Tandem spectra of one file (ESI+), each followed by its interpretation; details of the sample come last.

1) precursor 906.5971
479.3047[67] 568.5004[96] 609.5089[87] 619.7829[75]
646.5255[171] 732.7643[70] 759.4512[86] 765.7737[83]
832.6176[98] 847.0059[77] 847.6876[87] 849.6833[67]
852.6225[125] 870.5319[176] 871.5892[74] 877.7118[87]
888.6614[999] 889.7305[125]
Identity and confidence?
Ion formula probably C47H89NO13P+. This ion alone may not settle the call. Much of the strong signal is not assigned to this ion. Eluted at 1703 s.

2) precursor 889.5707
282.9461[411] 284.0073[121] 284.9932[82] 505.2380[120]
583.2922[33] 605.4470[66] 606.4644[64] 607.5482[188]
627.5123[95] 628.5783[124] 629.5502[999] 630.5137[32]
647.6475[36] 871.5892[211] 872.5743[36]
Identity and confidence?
Ion formula probably C47H86O13P+. Eluted at 1704 s.

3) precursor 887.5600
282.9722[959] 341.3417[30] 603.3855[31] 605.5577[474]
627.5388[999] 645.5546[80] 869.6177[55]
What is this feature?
Ion formula probably C47H84O13P+. A better scan would help confirm this. Eluted at 1705 s.

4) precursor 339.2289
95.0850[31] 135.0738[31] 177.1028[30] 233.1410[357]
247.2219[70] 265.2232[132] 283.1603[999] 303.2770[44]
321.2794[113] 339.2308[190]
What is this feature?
The ion is C23H31O2+. A better scan would help confirm this. Much of the strong signal is not assigned to this ion. Eluted at 1710 s.

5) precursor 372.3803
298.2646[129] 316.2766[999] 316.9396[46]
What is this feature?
Ion formula probably C23H50NO2+. Much of the strong signal is not assigned to this ion. Eluted at 1711 s.

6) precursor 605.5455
135.0282[19] 137.0339[15] 149.0768[16] 151.1322[17]
153.0813[11] 163.0717[11] 165.0852[17] 247.1846[62]
249.2699[22] 265.1937[310](C20H25+) 266.1699[15] 267.1925[117]
321.2290[64] 323.3195[13] 531.5135[59] 549.4171[21]
588.4536[10] 605.5471[999](C39H73O4+ precursor)
What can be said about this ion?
The ion is C39H73O4+. Likely class: Glycerolipids. A better scan would help confirm this. Eluted at 1714 s.

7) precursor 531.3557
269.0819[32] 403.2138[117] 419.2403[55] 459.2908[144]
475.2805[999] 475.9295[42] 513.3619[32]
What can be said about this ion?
Ion formula probably C32H52O4P+. A better scan would help confirm this. Much of the strong signal is not assigned to this ion. Eluted at 1716 s.

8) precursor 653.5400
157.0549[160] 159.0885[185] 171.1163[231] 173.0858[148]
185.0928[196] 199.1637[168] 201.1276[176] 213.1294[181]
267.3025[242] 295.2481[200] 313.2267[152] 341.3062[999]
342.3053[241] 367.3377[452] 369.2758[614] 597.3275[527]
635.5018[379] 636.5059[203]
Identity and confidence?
No confident match or formula. Eluted at 1718 s.

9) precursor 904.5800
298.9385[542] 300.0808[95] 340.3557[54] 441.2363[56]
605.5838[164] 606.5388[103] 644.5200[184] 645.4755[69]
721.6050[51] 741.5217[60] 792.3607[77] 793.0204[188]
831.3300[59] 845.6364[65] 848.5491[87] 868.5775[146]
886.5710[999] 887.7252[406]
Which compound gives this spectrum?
Ion formula probably C47H87NO13P+. A better scan would help confirm this. Eluted at 1726 s.

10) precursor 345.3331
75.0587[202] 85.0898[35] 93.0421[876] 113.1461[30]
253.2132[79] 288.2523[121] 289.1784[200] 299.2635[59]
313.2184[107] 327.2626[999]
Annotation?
Ion formula probably C21H45O3+. A better scan would help confirm this. Much of the strong signal is not assigned to this ion. Eluted at 1729 s.

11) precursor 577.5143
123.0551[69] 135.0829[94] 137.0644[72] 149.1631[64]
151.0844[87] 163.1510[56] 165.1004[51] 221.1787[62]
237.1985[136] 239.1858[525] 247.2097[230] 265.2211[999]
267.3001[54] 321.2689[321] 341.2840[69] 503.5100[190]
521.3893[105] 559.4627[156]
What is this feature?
The ion is C37H69O4+. A better scan would help confirm this. Eluted at 1732 s.

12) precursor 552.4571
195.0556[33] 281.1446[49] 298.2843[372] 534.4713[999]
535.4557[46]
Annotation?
Ion formula probably C33H62NO5+. A better scan would help confirm this. Eluted at 1742 s.

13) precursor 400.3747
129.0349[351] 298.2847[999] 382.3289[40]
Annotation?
Ion formula probably C24H50NO3+. A better scan would help confirm this. Eluted at 1744 s.

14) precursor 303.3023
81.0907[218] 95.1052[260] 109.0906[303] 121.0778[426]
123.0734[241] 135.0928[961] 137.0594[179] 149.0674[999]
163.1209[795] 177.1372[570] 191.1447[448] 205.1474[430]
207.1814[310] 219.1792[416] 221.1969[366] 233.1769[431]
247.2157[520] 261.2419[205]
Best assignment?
The ion is C22H39+. A better scan would help confirm this. Much of the strong signal is not assigned to this ion. Eluted at 1748 s.

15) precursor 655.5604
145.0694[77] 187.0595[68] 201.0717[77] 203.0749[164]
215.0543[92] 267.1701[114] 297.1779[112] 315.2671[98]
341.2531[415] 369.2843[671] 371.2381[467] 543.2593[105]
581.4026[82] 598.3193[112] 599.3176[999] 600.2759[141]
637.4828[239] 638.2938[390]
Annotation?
Ion formula probably C43H75O4+. Much of the strong signal is not assigned to this ion. Eluted at 1753 s.

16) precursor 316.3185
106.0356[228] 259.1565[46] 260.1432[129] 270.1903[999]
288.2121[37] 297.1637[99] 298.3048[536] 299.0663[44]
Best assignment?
The ion is C19H42NO2+. Eluted at 1758 s.

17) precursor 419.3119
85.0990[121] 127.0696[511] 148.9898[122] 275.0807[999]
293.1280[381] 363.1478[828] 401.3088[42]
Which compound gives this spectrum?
Ion formula probably C26H43O4+. A better scan would help confirm this. Much of the strong signal is not assigned to this ion. Eluted at 1762 s.

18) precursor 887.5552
282.9495[698] 341.2672[37] 605.5584[314](C36H78O4P+) 627.5303[999](C41H71O4+)
645.6488[58] 869.6249[70]
Best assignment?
Ion formula probably C47H84O13P+. Eluted at 1773 s.

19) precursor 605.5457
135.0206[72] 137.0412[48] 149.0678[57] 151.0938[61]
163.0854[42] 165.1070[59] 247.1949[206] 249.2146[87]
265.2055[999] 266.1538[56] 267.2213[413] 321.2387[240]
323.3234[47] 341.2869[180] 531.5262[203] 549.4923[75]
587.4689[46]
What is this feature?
The ion is C39H73O4+. A better scan would help confirm this. Eluted at 1780 s.

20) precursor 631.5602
265.2143[38] 267.2130[59] 273.2094[89] 291.2095[82](C22H27+)
293.2409[45] 341.2809[999](C24H37O+) 342.2744[102] 343.2521[45]
346.2499[40] 347.2711[129](C26H35+) 557.5551[50] 575.4432[38]
613.5591[50]
Annotation?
Likely formula C41H76O5 ([M+H-H2O]+, ion C41H75O4+). Likely class: Glycerolipids. A better scan would help confirm this. Eluted at 1787 s.

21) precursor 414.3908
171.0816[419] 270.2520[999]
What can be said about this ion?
The ion is C25H52NO3+. A better scan would help confirm this. Eluted at 1792 s.

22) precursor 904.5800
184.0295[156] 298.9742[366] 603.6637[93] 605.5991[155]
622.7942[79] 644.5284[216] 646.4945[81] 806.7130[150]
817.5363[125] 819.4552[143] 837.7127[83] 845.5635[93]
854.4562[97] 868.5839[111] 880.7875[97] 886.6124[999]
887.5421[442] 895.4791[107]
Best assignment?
Ion formula probably C47H87NO13P+. A better scan would help confirm this. Eluted at 1793 s.

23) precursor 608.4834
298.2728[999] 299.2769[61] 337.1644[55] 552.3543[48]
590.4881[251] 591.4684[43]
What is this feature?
Tentative formulas, best first: C36H66NO6+ 0.29. Eluted at 1793 s.

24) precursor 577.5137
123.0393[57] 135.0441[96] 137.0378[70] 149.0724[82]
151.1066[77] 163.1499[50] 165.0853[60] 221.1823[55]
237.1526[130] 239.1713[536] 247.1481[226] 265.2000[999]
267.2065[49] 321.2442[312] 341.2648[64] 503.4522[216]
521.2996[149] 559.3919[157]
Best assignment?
The ion is C37H69O4+. A better scan would help confirm this. Eluted at 1796 s.

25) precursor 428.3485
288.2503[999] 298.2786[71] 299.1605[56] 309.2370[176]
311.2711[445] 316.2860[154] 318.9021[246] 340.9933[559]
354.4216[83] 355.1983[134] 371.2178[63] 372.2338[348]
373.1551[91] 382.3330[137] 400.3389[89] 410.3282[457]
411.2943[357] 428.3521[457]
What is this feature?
Ion formula probably C28H46NO2+. A better scan would help confirm this. Much of the strong signal is not assigned to this ion. Eluted at 1798 s.

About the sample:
Source: Homo sapiens
Acquired on: LTQ Orbitrap Velos
Preparation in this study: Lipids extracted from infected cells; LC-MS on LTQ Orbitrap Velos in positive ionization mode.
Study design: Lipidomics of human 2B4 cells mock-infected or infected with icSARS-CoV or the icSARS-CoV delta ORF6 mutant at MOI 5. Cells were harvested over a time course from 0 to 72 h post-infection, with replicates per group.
This injection: dose: MOI 5; time: 36 h post-infection; treatment: mock infection; strain: 2B4; material: cells; method: lipidomics, positive ionization, LTQ Orbitrap Velos
Project: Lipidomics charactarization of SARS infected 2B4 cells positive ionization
Keywords: proteomics
